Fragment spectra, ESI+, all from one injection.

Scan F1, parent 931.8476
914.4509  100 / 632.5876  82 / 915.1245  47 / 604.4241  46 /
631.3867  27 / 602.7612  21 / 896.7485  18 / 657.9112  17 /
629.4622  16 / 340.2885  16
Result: Best ion formula, uncertain: C58H111N2O6+. Another ion of the same compound would help confirm this. Much of the strong signal is not assigned to this ion. Retention 26.5 min.

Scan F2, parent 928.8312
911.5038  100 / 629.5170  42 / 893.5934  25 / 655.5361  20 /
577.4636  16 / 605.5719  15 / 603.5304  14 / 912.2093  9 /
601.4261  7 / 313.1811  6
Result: Best ion formula, uncertain: C59H110NO6+. Much of the strong signal is not assigned to this ion. Retention 26.6 min.

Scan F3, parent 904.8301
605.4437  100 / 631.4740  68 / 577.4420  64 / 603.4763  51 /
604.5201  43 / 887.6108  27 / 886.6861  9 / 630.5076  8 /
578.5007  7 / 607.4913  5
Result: Best ion formula, uncertain: C57H108NO6+. The selected precursor is its M+2 isotope peak. Retention 26.6 min.

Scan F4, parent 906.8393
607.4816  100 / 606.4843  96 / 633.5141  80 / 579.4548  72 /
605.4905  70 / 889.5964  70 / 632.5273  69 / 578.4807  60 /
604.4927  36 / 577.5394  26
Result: Best ion formula, uncertain: C57H112NO6+. This scan alone may not settle the call. Much of the strong signal is not assigned to this ion. Retention 26.7 min.

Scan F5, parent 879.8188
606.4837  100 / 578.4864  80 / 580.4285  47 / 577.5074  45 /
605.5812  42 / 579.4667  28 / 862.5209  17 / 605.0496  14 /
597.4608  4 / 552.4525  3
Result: Best ion formula, uncertain: C55H108NO6+. The selected precursor is its M+1 isotope peak. Retention 26.7 min.

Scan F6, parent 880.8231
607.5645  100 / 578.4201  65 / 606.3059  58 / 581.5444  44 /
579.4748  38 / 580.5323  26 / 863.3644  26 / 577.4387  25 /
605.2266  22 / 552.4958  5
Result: Best ion formula, uncertain: C55H108NO6+. The selected precursor is its M+2 isotope peak. Retention 26.9 min.

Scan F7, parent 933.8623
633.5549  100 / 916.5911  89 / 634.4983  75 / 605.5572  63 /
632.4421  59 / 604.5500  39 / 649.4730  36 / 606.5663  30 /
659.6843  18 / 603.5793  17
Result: Best ion formula, uncertain: C58H113N2O6+. Another ion of the same compound would help confirm this. Retention 26.9 min.
Assigned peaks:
- 603.5793 C39H75N2O2+
- 604.5500 C35H74NO6+
- 605.5572 C38H73N2O3+
- 633.5549 C39H73N2O4+
- 659.6843 C44H87N2O+

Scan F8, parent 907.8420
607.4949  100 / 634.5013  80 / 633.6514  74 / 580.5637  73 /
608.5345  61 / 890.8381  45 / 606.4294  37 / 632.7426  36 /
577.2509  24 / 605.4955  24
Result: Best ion formula, uncertain: C57H112NO6+. The selected precursor is its M+1 isotope peak. Retention 27.0 min.

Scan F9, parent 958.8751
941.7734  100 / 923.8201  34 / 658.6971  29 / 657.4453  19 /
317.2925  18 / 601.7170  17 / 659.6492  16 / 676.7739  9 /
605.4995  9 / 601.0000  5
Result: Best ion formula, uncertain: C61H114NO6+. The selected precursor is its M+2 isotope peak. Retention 27.3 min.

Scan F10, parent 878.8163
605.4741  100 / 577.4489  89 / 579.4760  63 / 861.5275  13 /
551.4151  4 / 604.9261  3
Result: Best ion formula, uncertain: C55H108NO6+. Much of the strong signal is not assigned to this ion. Retention 27.6 min.

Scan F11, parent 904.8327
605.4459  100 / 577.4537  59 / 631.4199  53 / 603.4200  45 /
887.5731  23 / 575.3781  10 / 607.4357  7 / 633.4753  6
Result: Best ion formula, uncertain: C57H110NO6+. This scan alone may not settle the call. Much of the strong signal is not assigned to this ion. Retention 27.7 min.

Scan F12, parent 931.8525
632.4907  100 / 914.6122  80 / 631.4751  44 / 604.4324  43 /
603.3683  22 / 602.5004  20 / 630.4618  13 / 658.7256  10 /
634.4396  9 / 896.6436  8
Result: Best ion formula, uncertain: C59H112NO6+. The selected precursor is its M+1 isotope peak. Retention 27.7 min.

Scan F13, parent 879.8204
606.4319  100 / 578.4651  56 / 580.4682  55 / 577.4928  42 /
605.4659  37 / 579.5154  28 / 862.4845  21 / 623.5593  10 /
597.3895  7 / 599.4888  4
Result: Best ion formula, uncertain: C55H108NO6+. The selected precursor is its M+1 isotope peak. Retention 27.8 min.

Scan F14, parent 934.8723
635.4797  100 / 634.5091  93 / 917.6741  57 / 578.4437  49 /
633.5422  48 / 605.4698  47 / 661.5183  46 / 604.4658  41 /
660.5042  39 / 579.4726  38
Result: Best ion formula, uncertain: C59H116NO6+. This scan alone may not settle the call. Much of the strong signal is not assigned to this ion. Retention 27.9 min.

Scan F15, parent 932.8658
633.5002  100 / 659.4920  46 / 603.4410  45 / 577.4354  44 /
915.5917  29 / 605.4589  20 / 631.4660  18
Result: Best ion formula, uncertain: C59H114NO6+. This scan alone may not settle the call. Much of the strong signal is not assigned to this ion. Retention 28.1 min.

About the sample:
Species: Mus musculus
Acquired on: LTQ-FT Thermo Scientific
Preparation in this study: Lipid droplets isolated from mouse liver, lipids extracted, diluted 1:50 for TG and 1:3 for phospholipids; reverse-phase C18 UHPLC (Hypersil GOLD) with positive ESI on LTQ-FT Ultra.
Treatment: fed high-fat diet
Genotype: wild type
Material: hepatocyte lipid droplets
Method: TG positive mode LC-MS, LTQ ion trap
Data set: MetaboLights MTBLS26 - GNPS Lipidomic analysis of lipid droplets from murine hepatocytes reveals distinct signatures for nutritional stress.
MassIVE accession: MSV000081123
